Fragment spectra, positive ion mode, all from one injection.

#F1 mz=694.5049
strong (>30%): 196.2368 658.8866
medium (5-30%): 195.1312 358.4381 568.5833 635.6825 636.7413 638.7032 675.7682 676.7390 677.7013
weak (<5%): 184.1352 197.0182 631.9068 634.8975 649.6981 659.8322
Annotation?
Likely inorganic or metal-containing ion. RT 41.7 min.

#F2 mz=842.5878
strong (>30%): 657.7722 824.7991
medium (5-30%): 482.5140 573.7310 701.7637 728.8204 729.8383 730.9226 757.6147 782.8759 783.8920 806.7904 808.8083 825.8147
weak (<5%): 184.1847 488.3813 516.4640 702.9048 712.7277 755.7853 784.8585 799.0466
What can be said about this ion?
Best ion formula, uncertain: C46H85NO10P+. Much of the strong signal is not assigned to this ion. RT 42.2 min.

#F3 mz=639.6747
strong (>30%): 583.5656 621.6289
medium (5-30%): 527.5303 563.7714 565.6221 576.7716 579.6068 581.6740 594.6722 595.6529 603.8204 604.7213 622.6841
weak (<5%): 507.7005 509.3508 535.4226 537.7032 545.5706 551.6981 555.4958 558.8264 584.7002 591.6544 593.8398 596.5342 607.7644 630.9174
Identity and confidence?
Likely inorganic or metal-containing ion. RT 42.1 min.

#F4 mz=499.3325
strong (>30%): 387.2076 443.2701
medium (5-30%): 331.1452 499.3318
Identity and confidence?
Best ion formula, uncertain: C31H48O3P+. Class: Benzene and substituted derivatives. RT 42.1 min.
Peaks: 331.1452 C19H24O3P+ | 387.2076 C23H32O3P+ | 443.2701 C27H40O3P+ | 499.3318 C31H48O3P+ (precursor)

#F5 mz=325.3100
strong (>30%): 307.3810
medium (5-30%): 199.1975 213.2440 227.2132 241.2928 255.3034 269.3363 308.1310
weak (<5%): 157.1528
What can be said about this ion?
The ion is C21H41O2+. A better scan would help confirm this. Much of the strong signal is not assigned to this ion. RT 41.9 min.

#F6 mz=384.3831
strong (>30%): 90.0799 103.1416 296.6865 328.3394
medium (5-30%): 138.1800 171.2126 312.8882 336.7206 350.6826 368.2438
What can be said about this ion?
Best ion formula, uncertain: C24H50NO2+. Much of the strong signal is not assigned to this ion. RT 41.9 min.

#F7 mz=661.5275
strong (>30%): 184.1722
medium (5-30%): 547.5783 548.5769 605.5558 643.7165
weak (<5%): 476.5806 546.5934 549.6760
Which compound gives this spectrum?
Likely inorganic or metal-containing ion. RT 41.9 min.

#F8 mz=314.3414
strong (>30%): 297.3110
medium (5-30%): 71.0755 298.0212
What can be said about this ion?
Best ion formula, uncertain: C20H44NO+. RT 42.2 min.

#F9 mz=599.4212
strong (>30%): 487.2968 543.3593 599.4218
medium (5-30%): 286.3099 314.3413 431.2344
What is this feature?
Ion C37H60O4P+, likely [M+H]+ of C37H59O4P; structure open. RT 41.9 min.
Peaks: 431.2344 C25H36O4P+ | 487.2968 C29H44O4P+ | 543.3593 C33H52O4P+ | 599.4218 C37H60O4P+ (precursor)

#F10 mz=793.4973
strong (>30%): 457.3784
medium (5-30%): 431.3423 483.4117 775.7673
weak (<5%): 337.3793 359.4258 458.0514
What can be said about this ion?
Best ion formula, uncertain: C42H75NaO10P+. RT 41.8 min.

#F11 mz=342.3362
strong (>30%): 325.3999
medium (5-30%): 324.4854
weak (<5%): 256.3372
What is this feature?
Best ion formula, uncertain: C21H44NO2+. Much of the strong signal is not assigned to this ion. RT 41.7 min.

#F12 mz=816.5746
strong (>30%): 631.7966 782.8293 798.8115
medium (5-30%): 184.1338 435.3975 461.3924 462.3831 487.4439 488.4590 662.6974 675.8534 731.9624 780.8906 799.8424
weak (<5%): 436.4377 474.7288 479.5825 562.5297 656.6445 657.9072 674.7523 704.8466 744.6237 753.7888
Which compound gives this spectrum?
Best ion formula, uncertain: C44H83NO10P+. A better scan would help confirm this. RT 41.9 min.

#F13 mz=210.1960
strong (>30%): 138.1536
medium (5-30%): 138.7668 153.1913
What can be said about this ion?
The ion is C12H24N3+. A better scan would help confirm this. Much of the strong signal is not assigned to this ion. RT 42.0 min.

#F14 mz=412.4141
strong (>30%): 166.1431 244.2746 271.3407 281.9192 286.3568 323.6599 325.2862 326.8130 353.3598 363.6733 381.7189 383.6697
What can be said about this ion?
The ion is C26H54NO2+. A better scan would help confirm this. Much of the strong signal is not assigned to this ion. RT 42.0 min.

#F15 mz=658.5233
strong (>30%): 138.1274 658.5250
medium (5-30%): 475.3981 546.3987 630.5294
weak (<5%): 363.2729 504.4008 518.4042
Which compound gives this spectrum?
Likely inorganic or metal-containing ion. A better scan would help confirm this. RT 41.8 min.

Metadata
Organism: Homo sapiens
Mass spectrometer: LTQ Orbitrap Velos
Material: primary human airway epithelial cells
Method: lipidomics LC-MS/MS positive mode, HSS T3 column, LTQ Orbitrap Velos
Treatment: mock infection
Time: 12 h
Study: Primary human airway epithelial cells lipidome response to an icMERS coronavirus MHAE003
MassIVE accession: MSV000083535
